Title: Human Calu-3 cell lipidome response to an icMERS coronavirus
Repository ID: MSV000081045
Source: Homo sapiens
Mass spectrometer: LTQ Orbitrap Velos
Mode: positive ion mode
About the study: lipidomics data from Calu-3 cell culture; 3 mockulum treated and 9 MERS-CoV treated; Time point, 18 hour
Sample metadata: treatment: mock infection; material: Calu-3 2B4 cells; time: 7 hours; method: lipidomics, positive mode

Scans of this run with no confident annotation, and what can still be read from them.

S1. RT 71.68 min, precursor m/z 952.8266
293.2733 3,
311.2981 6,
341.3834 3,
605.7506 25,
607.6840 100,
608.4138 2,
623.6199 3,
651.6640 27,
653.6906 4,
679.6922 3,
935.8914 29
Best ion formula, uncertain: C61H110NO6+.

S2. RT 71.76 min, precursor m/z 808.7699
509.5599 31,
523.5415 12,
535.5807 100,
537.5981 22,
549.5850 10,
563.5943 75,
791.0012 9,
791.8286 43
Best ion formula, uncertain: C51H102NO5+.

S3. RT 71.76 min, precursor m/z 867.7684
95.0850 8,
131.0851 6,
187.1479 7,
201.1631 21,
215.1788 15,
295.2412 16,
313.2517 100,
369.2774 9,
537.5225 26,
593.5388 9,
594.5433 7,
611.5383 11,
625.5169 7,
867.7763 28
By mass alone: 131.0851 C10H11+, 95.0850 C7H11+.

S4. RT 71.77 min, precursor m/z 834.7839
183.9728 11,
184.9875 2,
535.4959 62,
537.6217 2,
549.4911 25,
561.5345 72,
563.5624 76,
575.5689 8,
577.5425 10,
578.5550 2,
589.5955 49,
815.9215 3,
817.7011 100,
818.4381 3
Best ion formula, uncertain: C53H104NO5+. A better scan would help confirm this.

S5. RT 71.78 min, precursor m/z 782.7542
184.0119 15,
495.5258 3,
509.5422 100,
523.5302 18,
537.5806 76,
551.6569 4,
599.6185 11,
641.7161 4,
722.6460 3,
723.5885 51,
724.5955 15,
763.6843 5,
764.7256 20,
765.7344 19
Best ion formula, uncertain: C49H100NO5+.

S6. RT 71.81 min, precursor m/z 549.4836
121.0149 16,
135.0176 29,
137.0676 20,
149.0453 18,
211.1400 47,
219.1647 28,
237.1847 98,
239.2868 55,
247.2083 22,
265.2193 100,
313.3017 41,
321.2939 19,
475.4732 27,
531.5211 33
Best ion formula, uncertain: C35H65O4+.

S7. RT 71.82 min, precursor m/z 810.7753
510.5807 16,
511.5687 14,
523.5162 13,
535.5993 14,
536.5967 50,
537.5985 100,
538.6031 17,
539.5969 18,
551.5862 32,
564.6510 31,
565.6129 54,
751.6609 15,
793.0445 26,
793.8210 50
Best ion formula, uncertain: C51H102NO5+. The selected precursor is its M+2 isotope peak.

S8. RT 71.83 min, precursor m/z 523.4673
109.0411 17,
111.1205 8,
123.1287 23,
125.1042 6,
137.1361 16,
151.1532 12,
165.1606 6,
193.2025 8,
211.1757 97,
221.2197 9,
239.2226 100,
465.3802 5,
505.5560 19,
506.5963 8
Ion formula C33H63O4+; adduct and structure open. A better scan would help confirm this.

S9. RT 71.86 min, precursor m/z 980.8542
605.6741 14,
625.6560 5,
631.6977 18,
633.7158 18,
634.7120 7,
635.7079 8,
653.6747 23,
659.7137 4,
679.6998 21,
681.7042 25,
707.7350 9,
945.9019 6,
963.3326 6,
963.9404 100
Best ion formula, uncertain: C63H114NO6+. A better scan would help confirm this.

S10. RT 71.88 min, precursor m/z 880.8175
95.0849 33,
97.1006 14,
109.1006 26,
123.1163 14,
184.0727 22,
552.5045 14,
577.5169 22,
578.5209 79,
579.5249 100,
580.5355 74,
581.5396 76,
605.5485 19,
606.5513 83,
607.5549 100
Best ion formula, uncertain: C55H108NO6+. The selected precursor is its M+2 isotope peak.

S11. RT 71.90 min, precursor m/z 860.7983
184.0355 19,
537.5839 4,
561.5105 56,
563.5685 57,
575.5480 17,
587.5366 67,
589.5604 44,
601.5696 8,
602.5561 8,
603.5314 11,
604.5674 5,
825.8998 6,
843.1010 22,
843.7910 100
Best ion formula, uncertain: C55H106NO5+. A better scan would help confirm this.

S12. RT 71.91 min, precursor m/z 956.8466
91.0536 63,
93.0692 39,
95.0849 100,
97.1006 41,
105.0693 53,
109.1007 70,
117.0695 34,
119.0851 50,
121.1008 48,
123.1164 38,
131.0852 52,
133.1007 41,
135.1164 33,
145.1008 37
Best ion formula, uncertain: C61H112NO6+.

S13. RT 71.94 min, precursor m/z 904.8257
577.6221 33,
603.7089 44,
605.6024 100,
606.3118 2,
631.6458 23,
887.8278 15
Ion formula C57H110NO6+; adduct and structure open. A better scan would help confirm this.

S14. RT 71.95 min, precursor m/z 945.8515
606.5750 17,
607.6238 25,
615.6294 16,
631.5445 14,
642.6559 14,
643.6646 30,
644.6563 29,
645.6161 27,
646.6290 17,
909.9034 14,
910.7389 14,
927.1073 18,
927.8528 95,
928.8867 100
Ion formula C59H113N2O6+; adduct and structure open. Another ion of the same compound would help confirm this.

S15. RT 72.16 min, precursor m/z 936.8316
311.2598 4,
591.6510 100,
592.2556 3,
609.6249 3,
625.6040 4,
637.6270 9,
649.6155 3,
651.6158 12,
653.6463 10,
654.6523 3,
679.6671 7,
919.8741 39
Best ion formula, uncertain: C61H110NO5+. A better scan would help confirm this.

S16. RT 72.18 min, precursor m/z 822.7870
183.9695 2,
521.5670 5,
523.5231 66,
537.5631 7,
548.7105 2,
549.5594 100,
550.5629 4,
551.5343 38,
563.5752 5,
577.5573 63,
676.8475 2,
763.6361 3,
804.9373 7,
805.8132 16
Best ion formula, uncertain: C52H104NO5+.

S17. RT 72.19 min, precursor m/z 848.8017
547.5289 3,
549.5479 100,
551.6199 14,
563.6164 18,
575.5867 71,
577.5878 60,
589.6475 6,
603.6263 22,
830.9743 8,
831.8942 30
Best ion formula, uncertain: C54H106NO5+.

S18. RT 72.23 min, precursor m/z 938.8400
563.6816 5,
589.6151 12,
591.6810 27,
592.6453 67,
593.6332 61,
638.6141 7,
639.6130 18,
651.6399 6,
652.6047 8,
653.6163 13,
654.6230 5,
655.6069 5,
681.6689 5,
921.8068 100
Best ion formula, uncertain: C61H110NO5+. The selected precursor is its M+2 isotope peak.

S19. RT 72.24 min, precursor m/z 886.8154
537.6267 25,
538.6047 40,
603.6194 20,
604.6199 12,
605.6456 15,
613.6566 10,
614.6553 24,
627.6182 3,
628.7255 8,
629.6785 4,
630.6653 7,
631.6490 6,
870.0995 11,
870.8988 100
Best ion formula, uncertain: C57H108NO5+. A better scan would help confirm this.

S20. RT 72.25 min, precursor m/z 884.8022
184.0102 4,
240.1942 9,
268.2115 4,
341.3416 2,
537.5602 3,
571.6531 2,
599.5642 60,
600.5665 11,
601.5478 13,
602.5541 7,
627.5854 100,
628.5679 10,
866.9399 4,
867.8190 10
Best ion formula, uncertain: C55H107NNaO5+. Another ion of the same compound would help confirm this.

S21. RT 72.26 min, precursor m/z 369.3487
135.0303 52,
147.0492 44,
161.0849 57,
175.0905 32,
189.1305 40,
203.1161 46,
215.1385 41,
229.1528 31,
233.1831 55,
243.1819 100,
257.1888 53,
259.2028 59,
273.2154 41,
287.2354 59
Ion formula C27H45+; adduct and structure open. A better scan would help confirm this. Some main peaks are unassigned, so the spectrum may be mixed.

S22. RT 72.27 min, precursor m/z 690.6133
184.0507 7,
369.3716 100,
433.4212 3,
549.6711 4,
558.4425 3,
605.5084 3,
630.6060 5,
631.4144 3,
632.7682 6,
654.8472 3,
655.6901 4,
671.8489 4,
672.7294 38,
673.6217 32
Tentatively the lipid CE 20:4 (C47H76O2, [M+NH4]+). A better scan would help confirm this.
Assigned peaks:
- 369.3716: C24H49O2+

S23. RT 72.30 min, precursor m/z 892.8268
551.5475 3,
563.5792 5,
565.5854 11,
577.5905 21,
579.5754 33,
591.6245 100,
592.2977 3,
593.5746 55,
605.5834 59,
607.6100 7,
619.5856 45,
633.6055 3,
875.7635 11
Ion formula C56H110NO6+; adduct and structure open. A better scan would help confirm this.

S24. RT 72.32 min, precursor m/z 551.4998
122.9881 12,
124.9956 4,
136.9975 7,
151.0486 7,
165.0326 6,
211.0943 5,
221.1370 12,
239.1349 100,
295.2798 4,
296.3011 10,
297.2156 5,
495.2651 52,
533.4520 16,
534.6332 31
Ion formula C35H67O4+; adduct and structure open. A better scan would help confirm this.

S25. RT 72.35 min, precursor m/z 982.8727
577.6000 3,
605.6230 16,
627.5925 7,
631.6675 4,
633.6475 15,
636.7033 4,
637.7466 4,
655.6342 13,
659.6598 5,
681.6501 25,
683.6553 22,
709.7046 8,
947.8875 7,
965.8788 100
Best ion formula, uncertain: C63H116NO6+.

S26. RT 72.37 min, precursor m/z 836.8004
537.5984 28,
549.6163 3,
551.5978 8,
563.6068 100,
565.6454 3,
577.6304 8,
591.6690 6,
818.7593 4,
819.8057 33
Best ion formula, uncertain: C53H106NO5+. Some main peaks are unassigned, so the spectrum may be mixed.

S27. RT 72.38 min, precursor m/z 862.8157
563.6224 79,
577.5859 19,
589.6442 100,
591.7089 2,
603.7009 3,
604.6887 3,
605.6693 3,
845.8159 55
Best ion formula, uncertain: C55H108NO5+. A better scan would help confirm this.

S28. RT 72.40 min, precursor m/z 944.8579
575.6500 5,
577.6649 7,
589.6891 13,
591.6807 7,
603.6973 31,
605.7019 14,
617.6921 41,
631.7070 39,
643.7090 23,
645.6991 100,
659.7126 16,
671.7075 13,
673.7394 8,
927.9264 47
Best ion formula, uncertain: C60H114NO6+.

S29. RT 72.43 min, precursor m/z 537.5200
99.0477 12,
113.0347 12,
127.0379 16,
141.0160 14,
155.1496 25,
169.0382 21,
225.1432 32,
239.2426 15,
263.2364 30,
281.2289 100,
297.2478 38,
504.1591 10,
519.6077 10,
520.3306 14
By mass alone: 113.0347 C4H5N2O2+.
